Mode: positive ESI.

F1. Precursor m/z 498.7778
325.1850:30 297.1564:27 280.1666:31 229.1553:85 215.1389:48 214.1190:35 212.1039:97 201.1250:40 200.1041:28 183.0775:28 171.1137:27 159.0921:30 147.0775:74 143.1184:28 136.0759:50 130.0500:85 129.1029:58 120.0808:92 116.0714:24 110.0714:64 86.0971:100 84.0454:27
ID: Small ions: 159.0921 C10H11N2+, 130.0500 C5H8NO3+, 116.0714 C5H10NO2+, 110.0714 C5H8N3+, 86.0971 C5H12N+, 84.0454 C4H6NO+. No formula scored well. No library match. Retention 236 s.

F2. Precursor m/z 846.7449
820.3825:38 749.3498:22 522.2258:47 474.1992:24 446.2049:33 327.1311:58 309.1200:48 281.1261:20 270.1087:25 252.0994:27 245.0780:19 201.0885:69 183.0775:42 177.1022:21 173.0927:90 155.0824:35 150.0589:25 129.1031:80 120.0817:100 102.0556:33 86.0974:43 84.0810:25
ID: Small ions: 173.0927 C7H13N2O3+, 102.0556 C4H8NO2+, 86.0974 C5H12N+, 84.0810 C5H10N+. No formula scored well. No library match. Retention 280 s.

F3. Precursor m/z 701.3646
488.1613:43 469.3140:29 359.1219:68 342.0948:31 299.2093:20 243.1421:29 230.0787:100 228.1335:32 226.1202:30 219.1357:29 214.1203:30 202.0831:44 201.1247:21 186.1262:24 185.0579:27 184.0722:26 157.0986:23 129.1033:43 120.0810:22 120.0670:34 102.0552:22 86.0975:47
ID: Small ions: 102.0552 C4H8NO2+, 86.0975 C5H12N+. No formula scored well. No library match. Retention 248 s.

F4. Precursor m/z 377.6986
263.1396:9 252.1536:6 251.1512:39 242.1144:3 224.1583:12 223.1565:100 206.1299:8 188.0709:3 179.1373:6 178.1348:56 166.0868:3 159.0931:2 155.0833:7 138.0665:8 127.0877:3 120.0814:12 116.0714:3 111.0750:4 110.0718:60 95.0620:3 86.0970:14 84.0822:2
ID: Small ions: 138.0665 C6H8N3O+, 86.0970 C5H12N+. No formula scored well. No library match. Retention 234 s.

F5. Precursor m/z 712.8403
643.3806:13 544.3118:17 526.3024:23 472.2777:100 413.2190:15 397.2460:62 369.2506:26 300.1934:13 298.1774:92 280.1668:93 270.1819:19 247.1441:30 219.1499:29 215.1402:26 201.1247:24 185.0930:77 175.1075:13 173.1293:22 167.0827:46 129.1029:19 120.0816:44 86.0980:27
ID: Small ions: 86.0980 C5H12N+. No formula scored well. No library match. Retention 252 s.

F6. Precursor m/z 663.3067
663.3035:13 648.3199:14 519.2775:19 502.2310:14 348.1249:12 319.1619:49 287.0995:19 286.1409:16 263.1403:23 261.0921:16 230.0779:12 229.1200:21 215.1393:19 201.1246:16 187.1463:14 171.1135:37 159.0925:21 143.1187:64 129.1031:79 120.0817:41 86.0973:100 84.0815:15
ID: Small ions: 159.0925 C10H11N2+, 86.0973 C5H12N+, 84.0815 C5H10N+. No formula scored well. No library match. Retention 239 s.

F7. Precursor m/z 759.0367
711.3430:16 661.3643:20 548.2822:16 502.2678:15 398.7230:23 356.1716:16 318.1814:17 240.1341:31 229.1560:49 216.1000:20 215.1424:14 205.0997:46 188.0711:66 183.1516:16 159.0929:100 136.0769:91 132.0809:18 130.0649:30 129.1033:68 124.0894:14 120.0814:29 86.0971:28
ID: Small ions: 159.0929 C10H11N2+, 136.0769 C8H10NO+, 132.0809 C9H10N+, 86.0971 C5H12N+. No formula scored well. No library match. Retention 269 s.

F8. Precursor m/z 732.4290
544.3124:19 526.3026:23 509.2068:72 487.2957:22 486.2929:66 415.2562:37 413.2180:18 397.2450:56 369.2513:25 360.1561:28 299.1796:16 298.1771:100[C14H24N3O4+] 297.1271:27[C17H17N2O3+] 280.1670:84[C14H22N3O3+] 270.1825:21[C13H24N3O3+] 247.1454:32[C14H19N2O2+] 219.1502:24[C13H19N2O+] 213.0876:55[C9H13N2O4+] 185.0931:84[C8H13N2O3+] 167.0826:49[C8H11N2O2+] 120.0816:35 86.0974:24[C5H12N+]
ID: Ion formula probably C36H58N7O9+. Confidence 0.69. Retention 262 s.

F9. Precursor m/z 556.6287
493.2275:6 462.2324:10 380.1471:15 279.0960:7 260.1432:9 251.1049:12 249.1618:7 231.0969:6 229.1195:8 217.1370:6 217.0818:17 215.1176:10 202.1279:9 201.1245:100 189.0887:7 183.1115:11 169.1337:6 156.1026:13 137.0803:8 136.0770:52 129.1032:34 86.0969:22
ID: Small ions: 136.0770 C8H10NO+, 86.0969 C5H12N+. No formula scored well. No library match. Retention 279 s.

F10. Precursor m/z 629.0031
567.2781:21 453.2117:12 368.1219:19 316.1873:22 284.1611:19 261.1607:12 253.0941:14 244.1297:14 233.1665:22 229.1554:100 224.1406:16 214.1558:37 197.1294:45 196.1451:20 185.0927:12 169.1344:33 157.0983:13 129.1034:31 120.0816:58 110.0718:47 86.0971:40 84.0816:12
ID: Small ions: 86.0971 C5H12N+, 84.0816 C5H10N+. No formula scored well. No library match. Retention 260 s.

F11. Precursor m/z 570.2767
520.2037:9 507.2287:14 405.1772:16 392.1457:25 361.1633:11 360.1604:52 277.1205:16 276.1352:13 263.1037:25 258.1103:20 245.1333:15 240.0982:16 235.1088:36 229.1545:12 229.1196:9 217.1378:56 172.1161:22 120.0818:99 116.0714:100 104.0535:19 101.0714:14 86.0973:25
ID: Small ions: 116.0714 C5H10NO2+, 101.0714 C4H9N2O+, 86.0973 C5H12N+. No formula scored well. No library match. Retention 282 s.

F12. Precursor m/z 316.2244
253.1670:4 205.0988:11 201.1234:7[C9H17N2O3+] 189.0755:9 188.0720:100 170.0608:4[C11H8NO+] 159.0919:18[C10H11N2+] 157.1348:61[C8H17N2O+] 147.0661:4 146.0608:32[C9H8NO+] 144.0819:7[C10H10N+] 141.1022:5[C7H13N2O+] 132.1024:5[C6H14NO2+] 130.0854:6 130.0649:9 129.1025:11 120.0822:28 110.0708:17 87.1006:7 86.0968:85[C5H12N+] 84.0807:9[C5H10N+] 84.0449:5[C4H6NO+]
ID: C15H30N3O4+; most likely C15H29N3O4 as [M+H]+. No structure assigned. Confidence 0.95. Retention 232 s.
Ranked candidates for C15H29N3O4 [M+H]+: Leu-Ala-Leu, CC(C)CC(N)C(=O)NC(C)C(=O)NC(CC(C)C)C(=O)O: 0.13; Leu-Ala-Ile, CCC(C)C(NC(=O)C(C)NC(=O)C(N)CC(C)C)C(=O)O: 0.04; Ile-Ala-Leu, CCC(C)C(N)C(=O)NC(C)C(=O)NC(CC(C)C)C(=O)O: 0.04; Ile-Ala-Ile, CCC(C)C(N)C(=O)NC(C)C(=O)NC(C(=O)O)C(C)CC: 0.03; other: 0.76

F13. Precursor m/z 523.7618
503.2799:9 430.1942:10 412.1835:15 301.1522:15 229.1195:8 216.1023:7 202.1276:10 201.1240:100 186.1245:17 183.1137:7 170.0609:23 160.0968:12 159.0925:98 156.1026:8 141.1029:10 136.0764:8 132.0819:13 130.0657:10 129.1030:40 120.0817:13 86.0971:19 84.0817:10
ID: Small ions: 159.0925 C10H11N2+, 132.0819 C9H10N+, 130.0657 C9H8N+, 86.0971 C5H12N+, 84.0817 C5H10N+. No formula scored well. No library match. Retention 236 s.

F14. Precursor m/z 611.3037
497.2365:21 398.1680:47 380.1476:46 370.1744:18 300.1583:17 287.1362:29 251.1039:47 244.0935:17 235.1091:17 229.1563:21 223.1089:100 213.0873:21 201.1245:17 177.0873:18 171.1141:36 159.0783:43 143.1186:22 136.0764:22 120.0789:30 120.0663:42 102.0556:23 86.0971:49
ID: Small ions: 102.0556 C4H8NO2+, 86.0971 C5H12N+. No formula scored well. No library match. Retention 246 s.

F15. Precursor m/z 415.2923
302.2093:8[C14H28N3O4+] 227.1734:8 201.1245:7[C9H17N2O3+] 199.1820:60[C11H23N2O+] 189.1255:18[C8H17N2O3+] 188.0709:36[C11H10NO2+] 187.1065:6 185.1656:28[C10H21N2O+] 171.1144:8[C8H15N2O2+] 159.0939:26 146.0591:14 143.1194:15[C7H15N2O+] 141.1011:7 132.1027:17[C6H14NO2+] 129.1016:16 120.0813:32 120.0452:41[C7H6NO+] 110.0709:9 87.1012:6 86.0970:100[C5H12N+] 84.0826:10 84.0452:7[C4H6NO+]
ID: Ion formula probably C20H39N4O5+. Confidence 0.65. Retention 250 s.

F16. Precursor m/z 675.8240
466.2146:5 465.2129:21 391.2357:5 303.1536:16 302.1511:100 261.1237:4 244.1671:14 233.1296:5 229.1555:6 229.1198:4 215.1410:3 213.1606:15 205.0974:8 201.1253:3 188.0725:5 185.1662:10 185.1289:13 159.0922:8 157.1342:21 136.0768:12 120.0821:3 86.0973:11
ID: Small ions: 159.0922 C10H11N2+, 136.0768 C8H10NO+, 86.0973 C5H12N+. No formula scored well. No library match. Retention 259 s.

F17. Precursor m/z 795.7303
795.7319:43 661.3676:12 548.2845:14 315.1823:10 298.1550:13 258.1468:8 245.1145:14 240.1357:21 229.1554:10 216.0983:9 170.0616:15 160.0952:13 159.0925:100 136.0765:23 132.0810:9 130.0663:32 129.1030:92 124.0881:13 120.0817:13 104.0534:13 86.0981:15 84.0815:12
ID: Small ions: 159.0925 C10H11N2+, 132.0810 C9H10N+, 130.0663 C9H8N+, 84.0815 C5H10N+. No formula scored well. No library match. Retention 270 s.

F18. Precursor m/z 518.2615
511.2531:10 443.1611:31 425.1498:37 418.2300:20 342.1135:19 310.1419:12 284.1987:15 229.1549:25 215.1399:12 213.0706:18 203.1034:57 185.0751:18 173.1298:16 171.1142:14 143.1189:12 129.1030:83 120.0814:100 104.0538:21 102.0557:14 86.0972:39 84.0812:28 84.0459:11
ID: Small ions: 102.0557 C4H8NO2+, 86.0972 C5H12N+, 84.0812 C5H10N+, 84.0459 C4H6NO+. No formula scored well. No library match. Retention 245 s.

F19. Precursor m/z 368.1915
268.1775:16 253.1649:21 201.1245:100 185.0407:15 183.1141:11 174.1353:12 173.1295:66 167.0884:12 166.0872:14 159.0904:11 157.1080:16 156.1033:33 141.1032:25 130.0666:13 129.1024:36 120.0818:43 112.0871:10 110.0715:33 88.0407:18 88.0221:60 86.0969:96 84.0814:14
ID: Small ions: 156.1033 C8H14NO2+, 130.0666 C9H8N+, 112.0871 C5H10N3+, 110.0715 C5H8N3+, 88.0407 C3H6NO2+, 86.0969 C5H12N+, 84.0814 C5H10N+. No formula scored well. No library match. Retention 239 s.

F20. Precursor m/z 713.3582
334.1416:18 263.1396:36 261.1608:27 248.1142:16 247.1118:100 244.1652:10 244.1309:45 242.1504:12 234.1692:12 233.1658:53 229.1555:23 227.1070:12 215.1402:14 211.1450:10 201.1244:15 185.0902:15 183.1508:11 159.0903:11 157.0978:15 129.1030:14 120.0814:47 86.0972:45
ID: Small ions: 86.0972 C5H12N+. No formula scored well. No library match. Retention 256 s.

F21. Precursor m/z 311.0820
311.0814:15[C12H15N4O4S+ (precursor)] 246.1073:1 245.1039:10[C12H13N4O2+] 230.0808:4 218.0239:9[C6H8N3O4S+ (*S(=O)(=O)Nc1cc(OC)nc(OC)n1)] 173.0593:9 158.0083:1 157.0803:6 157.0496:2 157.0150:2 156.0776:100[C6H10N3O2+ (*Nc1cc(OC)nc(OC)n1)] 156.0122:35[C6H6NO2S+ (*S(=O)(=O)c1ccc(N)cc1)] 155.0691:6 154.0619:11[C6H8N3O2+ (*Nc1cc(OC)nc(OC)n1)] 141.0544:5 127.0509:4 126.0669:1 110.0610:1 109.0478:2 108.0452:39[C6H6NO+] 93.0549:2 92.0503:16[C6H6N+ (*c1ccc(N)cc1)]
ID: Likely Sulfadimethoxine, COc1cc(NS(=O)(=O)c2ccc(N)cc2)nc(OC)n1 (C12H14N4O4S, [M+H]+). Confidence 0.79. Retention 283 s.
Ranked candidates for C12H14N4O4S [M+H]+: Sulfadimethoxine, COc1cc(NS(=O)(=O)c2ccc(N)cc2)nc(OC)n1: 0.79; sulphamoprine, COc1cc(OC)nc(NS(=O)(=O)c2ccc(N)cc2)n1: 0.09; Sulfadoxine, COc1ncnc(NS(=O)(=O)c2ccc(N)cc2)c1OC: 0.05; other: 0.07

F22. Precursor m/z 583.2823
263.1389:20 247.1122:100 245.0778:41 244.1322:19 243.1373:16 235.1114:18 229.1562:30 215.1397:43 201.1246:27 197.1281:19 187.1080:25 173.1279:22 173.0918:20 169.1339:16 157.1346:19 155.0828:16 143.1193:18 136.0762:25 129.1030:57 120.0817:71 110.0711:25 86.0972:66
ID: Small ions: 143.1193 C7H15N2O+, 86.0972 C5H12N+. No formula scored well. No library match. Retention 237 s.

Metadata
Organism or sample type: Kyphosus
Mass spectrometer: maXis
Sample: extract: 50% MeOH/H2O; method: polar C18, ESI positive, DDA, maXis HD; gut section: pyloric caeca; material: gut digesta
Dataset: Fishgut Samples from Kona June 2019
Tags: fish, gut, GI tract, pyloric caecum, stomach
